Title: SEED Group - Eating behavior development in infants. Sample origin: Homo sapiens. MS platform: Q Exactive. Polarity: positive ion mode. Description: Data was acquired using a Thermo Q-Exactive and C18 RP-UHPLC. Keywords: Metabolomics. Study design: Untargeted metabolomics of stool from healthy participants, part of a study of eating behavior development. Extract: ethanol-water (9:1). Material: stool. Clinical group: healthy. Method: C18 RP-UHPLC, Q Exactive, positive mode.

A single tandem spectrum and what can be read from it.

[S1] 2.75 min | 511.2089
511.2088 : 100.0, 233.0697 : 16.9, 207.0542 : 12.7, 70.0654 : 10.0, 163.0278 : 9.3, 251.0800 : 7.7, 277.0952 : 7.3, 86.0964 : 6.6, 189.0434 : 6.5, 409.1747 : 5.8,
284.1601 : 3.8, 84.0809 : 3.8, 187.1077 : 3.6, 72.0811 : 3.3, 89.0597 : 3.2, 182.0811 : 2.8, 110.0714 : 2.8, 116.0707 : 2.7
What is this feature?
By mass alone: 116.0707 C5H10NO2+, 89.0597 C4H9O2+, 86.0964 C5H12N+, 84.0809 C5H10N+, 72.0811 C4H10N+, 70.0654 C4H8N+. No confident formula. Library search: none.
